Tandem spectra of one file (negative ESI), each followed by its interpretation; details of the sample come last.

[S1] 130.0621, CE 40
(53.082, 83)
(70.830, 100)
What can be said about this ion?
Composition C4H8N3O2-; not identified further. A better scan would help confirm this. RT = 4.3 min

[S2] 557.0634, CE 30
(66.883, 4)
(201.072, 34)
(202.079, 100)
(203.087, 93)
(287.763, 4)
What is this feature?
Ranked ion formulas (unconfirmed): C18H21O20- (86% of fragment height); C29H18O10P- (86% of fragment height). Top candidate: [M-H]- of C18H22O20. RT = 4.3 min

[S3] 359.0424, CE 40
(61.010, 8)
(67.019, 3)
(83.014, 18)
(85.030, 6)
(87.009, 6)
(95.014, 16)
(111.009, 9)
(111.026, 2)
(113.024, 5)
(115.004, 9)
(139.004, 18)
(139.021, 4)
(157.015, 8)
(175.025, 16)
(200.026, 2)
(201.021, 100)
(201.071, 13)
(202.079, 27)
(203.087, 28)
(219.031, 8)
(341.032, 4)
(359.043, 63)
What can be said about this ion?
By mass alone: 115.004 C4H3O4-, 95.014 C5H3O2-, 83.014 C4H3O2-. RT = 4.3 min

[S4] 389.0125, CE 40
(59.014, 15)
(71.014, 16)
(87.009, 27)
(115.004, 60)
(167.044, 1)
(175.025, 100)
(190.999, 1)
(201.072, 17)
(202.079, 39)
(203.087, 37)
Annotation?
By mass alone: 115.004 C4H3O4-, 87.009 C3H3O3-, 71.014 C3H3O2-. RT = 4.3 min

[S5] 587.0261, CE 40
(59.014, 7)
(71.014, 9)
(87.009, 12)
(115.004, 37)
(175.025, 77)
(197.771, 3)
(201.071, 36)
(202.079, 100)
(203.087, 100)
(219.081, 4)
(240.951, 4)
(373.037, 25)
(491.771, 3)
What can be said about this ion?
By mass alone: 115.004 C4H3O4-, 87.009 C3H3O3-, 71.014 C3H3O2-. RT = 4.3 min

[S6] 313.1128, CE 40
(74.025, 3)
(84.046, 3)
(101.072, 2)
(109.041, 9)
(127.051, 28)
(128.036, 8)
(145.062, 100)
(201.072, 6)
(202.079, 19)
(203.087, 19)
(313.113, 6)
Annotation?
By mass alone: 145.062 C5H9N2O3-, 127.051 C5H7N2O2-, 109.041 C5H5N2O-. RT = 4.3 min

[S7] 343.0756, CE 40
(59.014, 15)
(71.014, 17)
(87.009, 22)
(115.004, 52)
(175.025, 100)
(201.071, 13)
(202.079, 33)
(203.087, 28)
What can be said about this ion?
By mass alone: 115.004 C4H3O4-, 87.009 C3H3O3-, 71.014 C3H3O2-. RT = 4.3 min

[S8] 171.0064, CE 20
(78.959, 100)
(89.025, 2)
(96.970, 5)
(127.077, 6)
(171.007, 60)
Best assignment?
Best ion formula, uncertain: C3H8O6P-. A better scan would help confirm this. Estimated probability 0.75. RT = 4.4 min

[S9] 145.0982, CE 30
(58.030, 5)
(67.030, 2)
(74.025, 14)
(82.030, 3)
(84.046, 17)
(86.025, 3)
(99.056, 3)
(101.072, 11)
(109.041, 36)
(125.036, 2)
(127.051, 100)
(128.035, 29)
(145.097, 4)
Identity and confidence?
Assigned ions: 101.072 C4H9N2O-, 84.046 C4H6NO-, 74.025 C2H4NO2-. Composition C6H13N2O2-; not identified further. The spectrum may be mixed. RT = 4.4 min

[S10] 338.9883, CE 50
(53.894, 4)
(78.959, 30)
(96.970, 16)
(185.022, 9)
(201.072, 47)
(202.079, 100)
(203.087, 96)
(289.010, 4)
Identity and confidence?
Fragment formulas: 185.022 C4H10O6P-, 96.970 H2O4P-, 78.959 O3P-. Best ion formula, uncertain: C6H13O12P2-. Much of the strong signal is not assigned to this ion. RT = 4.5 min

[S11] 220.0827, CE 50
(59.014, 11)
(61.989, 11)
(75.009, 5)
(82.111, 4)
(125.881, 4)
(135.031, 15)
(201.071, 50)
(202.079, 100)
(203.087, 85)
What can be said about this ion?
By mass alone: 75.009 C2H3O3-, 59.014 C2H3O2-. RT = 4.5 min

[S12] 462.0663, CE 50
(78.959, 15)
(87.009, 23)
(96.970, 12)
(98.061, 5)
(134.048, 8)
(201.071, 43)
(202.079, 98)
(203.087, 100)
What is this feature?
Likely copper adduct ion: CuC14H25NO12-. Estimated probability 0.53. The spectrum may be mixed. RT = 4.5 min

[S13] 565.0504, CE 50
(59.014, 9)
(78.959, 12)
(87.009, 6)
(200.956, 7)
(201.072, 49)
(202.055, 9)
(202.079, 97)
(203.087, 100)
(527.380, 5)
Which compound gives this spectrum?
By mass alone: 87.009 C3H3O3-, 59.014 C2H3O2-. RT = 4.6 min

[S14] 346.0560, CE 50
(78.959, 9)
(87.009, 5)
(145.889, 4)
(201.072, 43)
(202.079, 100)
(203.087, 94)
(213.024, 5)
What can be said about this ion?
Main product ions: 87.009 C3H3O3-, 78.959 O3P-. Best ion formula, uncertain: C10H13N5O7P-. Much of the strong signal is not assigned to this ion. RT = 4.6 min

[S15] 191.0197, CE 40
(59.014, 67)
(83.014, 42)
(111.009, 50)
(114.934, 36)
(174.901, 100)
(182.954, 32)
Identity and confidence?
Peaks explained: 111.009 C5H3O3-, 83.014 C4H3O2-, 59.014 C2H3O2-. Composition C6H7O7-; not identified further. Much of the strong signal is not assigned to this ion. RT = 4.6 min

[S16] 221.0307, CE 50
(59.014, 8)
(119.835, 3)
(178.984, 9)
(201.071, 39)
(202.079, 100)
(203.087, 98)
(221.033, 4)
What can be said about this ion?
Best ion formula, uncertain: C7H9O8-. This ion alone may not settle the call. Much of the strong signal is not assigned to this ion. The spectrum may be mixed. RT = 4.6 min

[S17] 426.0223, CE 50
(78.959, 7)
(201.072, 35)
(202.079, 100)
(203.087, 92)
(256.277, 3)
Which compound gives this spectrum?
Ranked ion formulas (unconfirmed): C22H15Cl2NO2P- (94% of fragment height). RT = 4.7 min

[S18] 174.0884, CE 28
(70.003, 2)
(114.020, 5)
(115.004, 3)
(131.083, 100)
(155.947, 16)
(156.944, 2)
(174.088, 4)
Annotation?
Mass differences fit HNCO to 131.083. Fragment formulas: 131.083 C5H11N2O2-, 114.020 C4H4NO3-. [M-H]- of C6H13N3O3; best candidate, uncertain: Citrulline, NC(=O)NCCCC(N)C(=O)O. Estimated probability 0.63. RT = 4.7 min.
Candidates for C6H13N3O3 [M-H]-, with the chance of each: Citrulline, NC(=O)NCCCC(N)C(=O)O (0.63); none of these (0.37)

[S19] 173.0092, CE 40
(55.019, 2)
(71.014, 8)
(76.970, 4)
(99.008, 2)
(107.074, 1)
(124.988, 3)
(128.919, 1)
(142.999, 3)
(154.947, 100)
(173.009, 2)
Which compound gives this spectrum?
Composition C6H5O6-; not identified further. A better scan would help confirm this. Much of the strong signal is not assigned to this ion. The spectrum may be mixed. RT = 4.9 min

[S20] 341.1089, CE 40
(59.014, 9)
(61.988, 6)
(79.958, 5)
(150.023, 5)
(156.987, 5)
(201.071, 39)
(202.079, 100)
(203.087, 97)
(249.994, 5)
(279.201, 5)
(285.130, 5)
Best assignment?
By mass alone: 59.014 C2H3O2-. Ranked ion formulas (unconfirmed): C15H22N2O3PS- (81% of fragment height). Top candidate: [M-H]- of C15H23N2O3PS. The spectrum may be mixed. RT = 4.9 min

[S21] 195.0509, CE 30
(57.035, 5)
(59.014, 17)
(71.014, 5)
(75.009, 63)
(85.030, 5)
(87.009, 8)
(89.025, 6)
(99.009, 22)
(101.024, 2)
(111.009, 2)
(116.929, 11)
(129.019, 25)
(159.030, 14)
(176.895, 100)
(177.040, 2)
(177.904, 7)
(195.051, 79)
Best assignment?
Peaks explained: 129.019 C5H5O4-, 75.009 C2H3O3-. Likely Gluconic acid, O=C(O)C(O)C(O)C(O)C(O)CO or a close isomer (C6H12O7, [M-H]-). Estimated probability 0.86. The spectrum may be mixed. RT = 5.0 min.
Candidates for C6H12O7 [M-H]-, with the chance of each: Gluconic acid, O=C(O)C(O)C(O)C(O)C(O)CO (0.86); none of these (0.14)

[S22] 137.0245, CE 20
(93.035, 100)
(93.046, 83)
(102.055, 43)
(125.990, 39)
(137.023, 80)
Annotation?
Mass differences fit CO2 to 93.035. Ion C7H5O3-, likely [M-H]- of C7H6O3; structure open. The spectrum may be mixed. RT = 5.0 min

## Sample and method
MS platform: Thermo Orbitrap Exploris 120
Run type: pooled QC
Sample metadata: material: Colon; chromatography: HILIC; Premier ZHILIC column (2.1 × 100 mm, 1.7 μm)
Project: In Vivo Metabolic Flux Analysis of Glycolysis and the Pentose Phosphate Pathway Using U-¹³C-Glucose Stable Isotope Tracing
